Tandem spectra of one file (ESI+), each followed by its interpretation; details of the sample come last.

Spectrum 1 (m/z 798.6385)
104.107 / 102 C5H14NO+, 184.073 / 999, 798.633 / 130 precursor
Annotation: Likely the lipid PC O-38:3 (C46H88NO7P, [M+H]+). It comes off at 23.4 min.

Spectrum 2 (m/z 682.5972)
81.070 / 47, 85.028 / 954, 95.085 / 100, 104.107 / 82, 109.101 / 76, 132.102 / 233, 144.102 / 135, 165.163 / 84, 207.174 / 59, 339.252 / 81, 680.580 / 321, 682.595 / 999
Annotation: Tentative formulas, best first: C41H80NO6+ (score 0.90, explains 100%). Under C41H80NO6+: fragments: 339.252 C20H35O4+, 207.174 C14H23O+, 165.163 C12H21+, 109.101 C8H13+, 95.085 C7H11+, 85.028 C4H5O2+, 81.070 C6H9+. It comes off at 23.5 min.

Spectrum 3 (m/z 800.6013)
86.096 / 26 C5H12N+, 104.107 / 490 C5H14NO+, 105.110 / 36, 132.102 / 206 C6H14NO2+, 178.107 / 41 C7H16NO4+, 472.364 / 25 C26H50NO6+, 544.364 / 19, 800.605 / 999 precursor
Annotation: Ion formula probably C48H82NO8+. It comes off at 21.8 min.

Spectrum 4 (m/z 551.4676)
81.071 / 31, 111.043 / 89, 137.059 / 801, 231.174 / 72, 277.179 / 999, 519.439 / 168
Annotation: Losses from the precursor: CH4O to 519.439. Tentative formulas, best first: C34H63O5+ (score 0.83, explains 100%). Under C34H63O5+: assigned ions: 519.439 C33H59O4+, 277.179 C17H25O3+, 231.174 C16H23O+, 137.059 C8H9O2+, 111.043 C6H7O2+. It comes off at 22.1 min.

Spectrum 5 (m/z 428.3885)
81.070 / 153 C6H9+, 95.085 / 81 C7H11+, 107.085 / 47 C8H11+, 121.101 / 30 C9H13+, 147.116 / 43 C11H15+, 161.132 / 33 C12H17+, 165.091 / 37, 428.387 / 999 precursor
Annotation: Ion formula probably C29H50NO+. This scan alone may not settle the call. It comes off at 21.4 min.

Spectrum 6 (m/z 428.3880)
81.069 / 126 C6H9+, 95.086 / 63 C7H11+, 135.116 / 51 C10H15+, 428.387 / 999 precursor
Annotation: Ion formula probably C29H50NO+. It comes off at 21.9 min.

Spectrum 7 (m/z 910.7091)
104.107 / 494 C5H14NO+, 132.102 / 154 C6H14NO2+, 178.107 / 24 C7H16NO4+, 910.711 / 999 precursor
Annotation: Ion formula probably C56H96NO8+. It comes off at 23.6 min.

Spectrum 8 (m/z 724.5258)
81.070 / 55 C6H9+, 104.107 / 100 C5H14NO+, 184.073 / 999, 361.274 / 354 C23H37O3+, 724.527 / 269 precursor
Annotation: Ion formula probably C41H75NO7P+. It comes off at 23.7 min.

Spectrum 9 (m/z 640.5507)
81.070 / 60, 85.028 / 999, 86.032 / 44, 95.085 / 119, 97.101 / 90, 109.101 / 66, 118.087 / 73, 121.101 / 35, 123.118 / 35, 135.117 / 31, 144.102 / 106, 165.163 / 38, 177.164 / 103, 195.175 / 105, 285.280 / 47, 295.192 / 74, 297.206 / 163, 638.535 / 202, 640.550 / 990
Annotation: Tentative formulas, best first: C38H74NO6+ (score 0.80, explains 93%). Under C38H74NO6+: fragments: 297.206 C17H29O4+, 285.280 C18H37O2+, 195.175 C13H23O+, 177.164 C13H21+, 109.101 C8H13+, 97.101 C7H13+, 95.085 C7H11+, 85.028 C4H5O2+, 81.070 C6H9+. It comes off at 21.3 min.

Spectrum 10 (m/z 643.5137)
67.054 / 49 C5H7+, 81.070 / 153 C6H9+, 95.085 / 287 C7H11+, 97.101 / 129 C7H13+, 109.101 / 142 C8H13+, 133.101 / 87 C10H13+, 184.073 / 276, 262.253 / 999 C18H32N+, 280.264 / 447 C18H34NO+, 500.483 / 325 C34H62NO+, 518.493 / 927 C34H64NO2+, 625.506 / 180 C36H70N2O4P+ (H2O lost), 643.516 / 215 precursor
Annotation: C36H72N2O5P+; most likely C36H71N2O5P as [M+H]+. No structure assigned. It comes off at 23.9 min.
Candidates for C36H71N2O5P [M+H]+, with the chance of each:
  CCCCCCCCCC=CCCC=CC(O)C(COP(=O)(O)CCN)NC(=O)CCCCCCCCCCCCCCC 35%
  other 65%

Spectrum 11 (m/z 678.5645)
81.070 / 105 C6H9+, 85.028 / 686 C4H5O2+, 95.086 / 202 C7H11+, 101.070 / 50, 109.102 / 132 C8H13+, 123.117 / 77 C9H15+, 144.103 / 101, 165.165 / 199, 207.175 / 211 C14H23O+, 678.566 / 999 precursor
Annotation: C41H76NO6+; most likely C41H76NO6 as [M]+. No structure assigned. This scan alone may not settle the call. It comes off at 21.3 min.

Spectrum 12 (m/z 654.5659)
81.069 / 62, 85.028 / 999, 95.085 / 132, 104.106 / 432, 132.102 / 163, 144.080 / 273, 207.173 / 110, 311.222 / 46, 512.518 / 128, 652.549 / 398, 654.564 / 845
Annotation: Tentative formulas, best first: C39H76NO6+ (score 0.88, explains 100%). Under C39H76NO6+: fragment formulas: 512.518 C36H66N+, 311.222 C18H31O4+, 207.173 C14H23O+, 95.085 C7H11+, 85.028 C4H5O2+, 81.069 C6H9+. It comes off at 21.8 min.

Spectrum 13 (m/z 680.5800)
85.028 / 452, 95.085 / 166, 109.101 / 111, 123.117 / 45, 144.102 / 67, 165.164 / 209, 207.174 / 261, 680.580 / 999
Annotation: Tentative formulas, best first: C41H78NO6+ (score 0.71, explains 100%). Under C41H78NO6+: fragment formulas: 207.174 C14H23O+, 165.164 C12H21+, 123.117 C9H15+, 109.101 C8H13+, 95.085 C7H11+, 85.028 C4H5O2+. It comes off at 22.9 min.

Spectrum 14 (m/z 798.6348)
104.107 / 138 C5H14NO+, 184.073 / 999, 798.635 / 142 precursor
Annotation: Likely the lipid PC O-38:3 (C46H88NO7P, [M+H]+). It comes off at 23.4 min.

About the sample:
Source: Orbicella faveolata
Mass spectrometer: impact II
Preparation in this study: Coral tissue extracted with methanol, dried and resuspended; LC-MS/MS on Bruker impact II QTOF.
Health: SCTLD present
Setting: Sand
Time: Fall
Material: coral tissue extract
Title: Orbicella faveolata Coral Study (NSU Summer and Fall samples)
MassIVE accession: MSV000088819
